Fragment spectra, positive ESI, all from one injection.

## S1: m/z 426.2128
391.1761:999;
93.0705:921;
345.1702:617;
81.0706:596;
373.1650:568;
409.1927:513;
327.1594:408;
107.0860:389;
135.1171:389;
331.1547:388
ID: Tentative composition C21H32NO8+. tR 375 s.
Fragment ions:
81.0706 C6H9+
93.0705 C7H9+
107.0860 C8H11+
135.1171 C10H15+
327.1594 C20H23O4+ (loss of CH9NO4)
331.1547 C19H23O5+ (loss of C2H9NO3)
345.1702 C20H25O5+ (loss of CH7NO3)
373.1650 C21H25O6+ (loss of 2 H2O + NH3)
391.1761 C21H27O7+ (loss of H2O + NH3)

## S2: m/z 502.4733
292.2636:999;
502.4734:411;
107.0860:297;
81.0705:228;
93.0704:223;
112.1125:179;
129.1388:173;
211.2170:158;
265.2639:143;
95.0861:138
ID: Tentative composition C32H60N3O+. tR 378 s.
Fragment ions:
81.0705 C6H9+
93.0704 C7H9+
95.0861 C7H11+
107.0860 C8H11+
112.1125 C7H14N+
129.1388 C7H17N2+
211.2170 C13H27N2+
265.2639 C17H33N2+
292.2636 C19H34NO+
502.4734 C32H60N3O+ (precursor)

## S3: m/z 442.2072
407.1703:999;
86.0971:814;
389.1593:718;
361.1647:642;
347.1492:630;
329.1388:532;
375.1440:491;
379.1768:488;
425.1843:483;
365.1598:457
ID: Losses from the precursor: H2O + NH3 to 407.1703. Fragments with one fitting formula: 86.0971 C5H12N+. Formula: undetermined. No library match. tR 379 s.

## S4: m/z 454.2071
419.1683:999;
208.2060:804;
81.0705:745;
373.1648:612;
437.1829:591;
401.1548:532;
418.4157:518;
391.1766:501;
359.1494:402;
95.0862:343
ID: The ion is C22H32NO9+. tR 379 s.
Fragment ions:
81.0705 C6H9+
95.0862 C7H11+
208.2060 C14H26N+
359.1494 C20H23O6+ (loss of C2H9NO3)
373.1648 C21H25O6+ (loss of CH7NO3)
391.1766 C21H27O7+ (loss of CH5NO2)
437.1829 C22H29O9+ (loss of NH3)

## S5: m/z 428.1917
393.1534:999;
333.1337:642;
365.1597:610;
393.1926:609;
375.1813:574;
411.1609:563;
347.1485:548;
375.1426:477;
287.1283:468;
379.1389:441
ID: The ion is C20H30NO9+. tR 382 s.
Fragment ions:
287.1283 C17H19O4+
333.1337 C18H21O6+ (loss of C2H9NO3)
365.1597 C19H25O7+ (loss of CH5NO2)
379.1389 C19H23O8+ (loss of CH7NO)

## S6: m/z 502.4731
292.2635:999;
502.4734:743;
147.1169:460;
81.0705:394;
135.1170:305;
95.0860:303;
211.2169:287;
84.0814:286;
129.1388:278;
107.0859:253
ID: Tentative composition C32H60N3O+. tR 384 s.
Fragment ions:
81.0705 C6H9+
84.0814 C5H10N+
95.0860 C7H11+
107.0859 C8H11+
129.1388 C7H17N2+
135.1170 C10H15+
147.1169 C11H15+
211.2169 C13H27N2+
292.2635 C19H34NO+
502.4734 C32H60N3O+ (precursor)

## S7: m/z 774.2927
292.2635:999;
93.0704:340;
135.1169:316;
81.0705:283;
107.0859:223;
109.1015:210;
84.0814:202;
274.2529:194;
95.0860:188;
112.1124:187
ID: Fragments with one fitting formula: 135.1169 C10H15+, 112.1124 C7H14N+, 109.1015 C8H13+, 107.0859 C8H11+, 95.0860 C7H11+, 93.0704 C7H9+, 84.0814 C5H10N+, 81.0705 C6H9+. Often a marker: 84.0814 (lysine or pipecolate immonium); isomers are possible. Formula: undetermined. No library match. tR 388 s.

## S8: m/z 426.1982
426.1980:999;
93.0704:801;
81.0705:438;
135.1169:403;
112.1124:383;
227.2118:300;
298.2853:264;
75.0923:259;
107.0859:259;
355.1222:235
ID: Fragments with one fitting formula: 135.1169 C10H15+, 112.1124 C7H14N+, 107.0859 C8H11+, 93.0704 C7H9+, 81.0705 C6H9+, 75.0923 C3H11N2+. Formula candidates: C18H28N5O7+ (73% of fragment height). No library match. tR 389 s.

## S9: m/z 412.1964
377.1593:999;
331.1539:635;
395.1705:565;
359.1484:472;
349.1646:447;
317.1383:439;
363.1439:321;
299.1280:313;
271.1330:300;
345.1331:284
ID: Ion C20H30NO8+, likely [M+NH4]+ of C20H26O8; structure open. tR 389 s.
Fragment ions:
271.1330 C17H19O3+
299.1280 C18H19O4+
317.1383 C18H21O5+ (loss of C2H9NO3)
349.1646 C19H25O6+ (loss of CH5NO2)
363.1439 C19H23O7+ (loss of CH7NO)
395.1705 C20H27O8+ (loss of NH3)

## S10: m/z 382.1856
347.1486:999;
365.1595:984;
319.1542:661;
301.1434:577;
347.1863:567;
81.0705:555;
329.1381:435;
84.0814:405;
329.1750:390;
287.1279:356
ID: The ion is C19H28NO7+. tR 392 s.
Fragment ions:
81.0705 C6H9+
287.1279 C17H19O4+ (loss of C2H9NO3)
301.1434 C18H21O4+ (loss of CH7NO3)
319.1542 C18H23O5+ (loss of CH5NO2)
365.1595 C19H25O7+ (loss of NH3)

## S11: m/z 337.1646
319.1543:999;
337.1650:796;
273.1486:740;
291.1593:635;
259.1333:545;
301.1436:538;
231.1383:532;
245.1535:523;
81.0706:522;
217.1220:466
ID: Losses from the precursor: H2O to 319.1543, 2 H2O to 301.1436, CH2O2 to 291.1593, CH2O2 + H2O to 273.1486. Fragments with one fitting formula: 81.0706 C6H9+. Formula: undetermined. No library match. tR 396 s.

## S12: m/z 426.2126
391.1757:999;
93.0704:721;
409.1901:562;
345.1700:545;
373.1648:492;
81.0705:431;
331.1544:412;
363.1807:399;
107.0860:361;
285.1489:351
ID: The ion is C21H32NO8+. This scan alone may not settle the call. tR 398 s.
Fragment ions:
81.0705 C6H9+
93.0704 C7H9+
107.0860 C8H11+
285.1489 C18H21O3+
331.1544 C19H23O5+ (loss of C2H9NO3)
345.1700 C20H25O5+ (loss of CH7NO3)
363.1807 C20H27O6+ (loss of CH5NO2)
373.1648 C21H25O6+ (loss of 2 H2O + NH3)
391.1757 C21H27O7+ (loss of H2O + NH3)

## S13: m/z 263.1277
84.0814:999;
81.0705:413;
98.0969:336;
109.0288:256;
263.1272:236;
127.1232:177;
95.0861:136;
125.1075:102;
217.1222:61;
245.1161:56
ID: Fragments with one fitting formula: 127.1232 C7H15N2+, 125.1075 C7H13N2+, 109.0288 C6H5O2+, 98.0969 C6H12N+, 95.0861 C7H11+, 84.0814 C5H10N+, 81.0705 C6H9+. Often a marker: 84.0814 (lysine or pipecolate immonium); isomers are possible. Formula: undetermined. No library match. tR 400 s.

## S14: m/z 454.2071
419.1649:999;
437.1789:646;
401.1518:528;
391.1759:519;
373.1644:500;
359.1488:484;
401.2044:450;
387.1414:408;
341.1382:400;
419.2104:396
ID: The ion is C22H32NO9+. tR 400 s.

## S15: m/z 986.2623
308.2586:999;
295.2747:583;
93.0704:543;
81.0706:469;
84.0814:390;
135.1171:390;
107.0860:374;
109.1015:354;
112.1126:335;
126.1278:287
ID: Fragments with one fitting formula: 135.1171 C10H15+, 126.1278 C8H16N+, 112.1126 C7H14N+, 109.1015 C8H13+, 107.0860 C8H11+, 93.0704 C7H9+, 84.0814 C5H10N+, 81.0706 C6H9+. Often a marker: 84.0814 (lysine or pipecolate immonium); isomers are possible. Formula: undetermined. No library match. tR 402 s.

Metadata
Source given for the study: environmental samples
Mass spectrometer: Q Exactive
Preparation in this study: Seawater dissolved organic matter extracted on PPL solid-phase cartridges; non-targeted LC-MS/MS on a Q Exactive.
Extract: PPL solid-phase extraction
Material: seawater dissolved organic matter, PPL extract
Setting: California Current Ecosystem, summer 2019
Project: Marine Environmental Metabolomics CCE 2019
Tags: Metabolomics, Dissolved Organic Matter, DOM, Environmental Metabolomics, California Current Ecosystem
